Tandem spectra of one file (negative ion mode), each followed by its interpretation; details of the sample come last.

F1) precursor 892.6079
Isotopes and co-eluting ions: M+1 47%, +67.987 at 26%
91.973|64
91.979|24
101.087|11
159.110|12
283.238|19
283.267|79 [C18H35O2-]
303.234|42 [C20H31O2-]
325.843|11
327.233|100
508.339|10 [C25H51NO7P-]
692.382|12
What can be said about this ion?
Probably PC 40:6, C48H84NO8P, as [M+CH3COO]-. It comes off at 10.4 min. Collision energy 27.5.

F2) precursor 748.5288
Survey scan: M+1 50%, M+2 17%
78.960|8 [O3P-]
90.939|7
91.972|9
91.977|28
120.089|8
155.928|8
207.979|7
259.243|9 [C19H31-]
302.133|8
303.233|100 [C20H31O2-]
329.249|39 [C22H33O2-]
358.442|9
363.218|8
462.295|19 [C27H43O4P-•]
545.146|8
748.527|11 [C43H75NO7P- precursor]
What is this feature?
C43H75NO7P-; most likely C43H76NO7P as [M-H]-. No structure assigned. It comes off at 10.4 min. Collision energy 27.5.

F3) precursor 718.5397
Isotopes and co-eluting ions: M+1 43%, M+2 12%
168.044|3
255.233|100 [C16H31O2-]
480.310|2
Annotation?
Probably PE 34:0, C39H78NO8P, as [M-H]-. It comes off at 10.5 min. Collision energy 27.5.

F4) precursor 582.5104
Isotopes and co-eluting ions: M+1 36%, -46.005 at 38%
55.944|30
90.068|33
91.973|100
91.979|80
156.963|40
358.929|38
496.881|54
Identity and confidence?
Ion formula probably C35H68NO5-. Much of the strong signal is not assigned to this ion. It comes off at 10.5 min. Collision energy 27.5.

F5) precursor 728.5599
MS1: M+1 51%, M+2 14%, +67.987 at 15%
52.078|3
91.975|22
179.071|5 [C10H11O3-]
279.233|100 [C18H31O2-]
466.332|6 [C23H49NO6P-]
Which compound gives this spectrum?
Probably PE O-36:2, C41H80NO7P, as [M-H]-. It comes off at 10.5 min. Collision energy 27.5.

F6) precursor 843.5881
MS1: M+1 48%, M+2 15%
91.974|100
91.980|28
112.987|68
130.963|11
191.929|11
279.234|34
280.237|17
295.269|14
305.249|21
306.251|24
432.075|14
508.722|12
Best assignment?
Composition C46H85NO10P-; not identified further. The selected precursor is its M+1 isotope peak. It comes off at 10.5 min. Collision energy 27.5.

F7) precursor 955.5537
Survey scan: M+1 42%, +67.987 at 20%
91.975|100
99.860|17
197.903|21
241.012|24 [C6H10O8P-]
247.736|18
461.207|23
887.566|58
What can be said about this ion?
Tentatively the lipid PI 40:6 (C49H83O13P, [M+HCOO]-). It comes off at 10.5 min. Collision energy 27.5.

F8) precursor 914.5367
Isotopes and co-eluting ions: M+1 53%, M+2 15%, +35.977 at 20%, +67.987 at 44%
86.088|19
91.973|22
112.987|100 [C2F3O2-]
251.076|21
267.947|21
Identity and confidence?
Ion formula probably C45H80F3NO12P-. This ion alone may not settle the call. It comes off at 10.5 min. Collision energy 27.5.

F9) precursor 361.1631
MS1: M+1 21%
85.017|8
91.977|11
141.836|9
152.897|9
221.155|51 [C14H21O2-]
225.146|10
236.106|100
293.177|27 [C17H25O4-]
Which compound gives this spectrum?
C18H26NaO6-; most likely C17H26O4 as [M-H+HCOONa]-. No structure assigned. This ion alone may not settle the call. It comes off at 10.5 min. Collision energy 27.5.

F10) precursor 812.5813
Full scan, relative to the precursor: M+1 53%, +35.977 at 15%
74.010|13
91.973|27
91.979|25
93.938|12
136.018|12 [C3H7NO3P-]
168.003|14
255.233|22 [C16H31O2-]
259.203|14
281.248|53 [C18H33O2-]
303.233|100 [C20H31O2-]
305.249|56 [C20H33O2-]
420.882|13
508.979|16
615.754|16
What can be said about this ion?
C45H83NO9P-; most likely C44H82NO7P as [M+HCOO]-. No structure assigned. A better scan would help confirm this. It comes off at 10.6 min. Collision energy 27.5.

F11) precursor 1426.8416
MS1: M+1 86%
158.047|32 [C6H8NO4-]
158.961|20
169.019|20
174.152|20
306.083|100 [C11H16NO9-]
963.884|27
1119.755|34
1426.845|73 [C69H124N3O27- precursor]
Best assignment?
Ion formula probably C69H124N3O27-. It comes off at 10.7 min. Collision energy 27.5.

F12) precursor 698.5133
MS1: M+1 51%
91.976|44
93.001|3
165.053|4
279.233|100 [C18H31O2-]
279.262|6
402.035|4
418.275|4
436.283|7 [C21H43NO6P-]
508.707|3
683.645|4
What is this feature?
C39H73NO7P-; most likely C39H74NO7P as [M-H]-. No structure assigned. It comes off at 10.7 min. Collision energy 27.5.

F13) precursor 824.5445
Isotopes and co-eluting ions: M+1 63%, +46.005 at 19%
67.087|12
71.020|11
91.973|42
91.979|24
283.264|34 [C18H35O2-]
289.275|13 [C17H37O3-]
303.234|100 [C20H31O2-]
374.903|13
448.448|12
Annotation?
C45H79NO10P-; most likely C44H78NO8P as [M+HCOO]-. No structure assigned. It comes off at 10.8 min. Collision energy 27.5.
Ranked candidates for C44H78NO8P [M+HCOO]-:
- PE-NMe(18:1(11Z)/20:4(8Z,11Z,14Z,17Z)), CCC=CCC=CCC=CCC=CCCCCCCC(=O)OC(COC(=O)CCCCCCCCCC=CCCCCCC)COP(=O)(O)OCCNC (0.06)
- PE-NMe(20:4(8Z,11Z,14Z,17Z)/18:1(11Z)), CCC=CCC=CCC=CCC=CCCCCCCC(=O)OCC(COP(=O)(O)OCCNC)OC(=O)CCCCCCCCCC=CCCCCCC (0.04)
- none of these (0.90)

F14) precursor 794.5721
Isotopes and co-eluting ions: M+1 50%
168.044|5 [C4H11NO4P-]
205.197|3
224.070|5 [C7H15NO5P-]
259.243|10 [C19H31-]
281.249|5 [C18H33O2-]
283.264|56 [C18H35O2-]
303.233|100 [C20H31O2-]
508.340|5 [C25H51NO7P-]
Which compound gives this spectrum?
C45H81NO8P-; most likely C45H82NO8P as [M-H]-. No structure assigned. It comes off at 10.8 min. Collision energy 27.5.
Ranked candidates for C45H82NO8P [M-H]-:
- PE-NMe2(18:0/20:4(5Z,8Z,11Z,14Z)), CCCCCC=CCC=CCC=CCC=CCCCC(=O)OC(COC(=O)CCCCCCCCCCCCCCCCC)COP(=O)(O)OCCN(C)C (0.30)
- PE-NMe2(20:4(8Z,11Z,14Z,17Z)/18:0), CCC=CCC=CCC=CCC=CCCCCCCC(=O)OCC(COP(=O)(O)OCCN(C)C)OC(=O)CCCCCCCCCCCCCCCCC (0.10)
- none of these (0.60)

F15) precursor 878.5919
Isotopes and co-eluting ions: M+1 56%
91.974|58
229.197|11 [C17H25-]
268.748|8
270.084|8
283.241|25
283.267|90 [C18H35O2-]
327.233|100
508.341|16
732.167|8
Which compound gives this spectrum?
Tentatively the lipid PC 40:6 (C48H84NO8P, [M+HCOO]-). It comes off at 10.8 min. Collision energy 27.5.

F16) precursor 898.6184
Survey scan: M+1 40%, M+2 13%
89.025|100 [C3H5O3-]
91.974|16
91.979|5
112.987|26
301.279|4
303.233|14 [C20H31O2-]
345.753|4
506.291|4
681.546|4
Identity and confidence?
Ion formula probably C49H89NO11P-. This ion alone may not settle the call. It comes off at 10.9 min. Collision energy 27.5.

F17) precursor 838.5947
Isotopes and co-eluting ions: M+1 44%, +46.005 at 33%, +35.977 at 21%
91.976|100
255.233|30 [C16H31O2-]
301.216|23
303.233|30 [C20H31O2-]
329.249|64 [C22H33O2-]
697.168|29
What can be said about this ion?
Probably PC O-38:5, C46H84NO7P, as [M+HCOO]-. It comes off at 10.9 min. Collision energy 27.5.

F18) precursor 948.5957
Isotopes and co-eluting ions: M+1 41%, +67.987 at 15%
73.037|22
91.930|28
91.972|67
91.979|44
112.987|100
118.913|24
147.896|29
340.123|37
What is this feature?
Ion formula probably C50H88NNaO12P-. This ion alone may not settle the call. It comes off at 11.0 min. Collision energy 27.5.

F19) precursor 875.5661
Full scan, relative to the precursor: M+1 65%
73.890|30
91.974|95
91.979|36
278.814|34
279.234|90 [C18H31O2-]
288.728|33
297.279|100 [C19H37O2-]
787.583|40 [C44H84O9P-]
875.568|67 [C46H84O13P- precursor]
Which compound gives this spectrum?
Tentatively the lipid PI 37:2 (C46H85O13P, [M-H]-). It comes off at 11.0 min. Collision energy 27.5.

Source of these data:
Species: Mus musculus
MS platform: Thermo Q Exactive Orbitrap
Study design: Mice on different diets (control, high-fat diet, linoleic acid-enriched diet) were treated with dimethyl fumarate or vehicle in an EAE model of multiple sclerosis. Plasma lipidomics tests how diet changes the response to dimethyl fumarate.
Treatment: vehicle
Medium: control diet
Material: blood plasma
Sample metadata: chromatography: Reversed phase; Thermo Acclaim C30 (150 x 2.1mm,3um); diet: ctrl
Study: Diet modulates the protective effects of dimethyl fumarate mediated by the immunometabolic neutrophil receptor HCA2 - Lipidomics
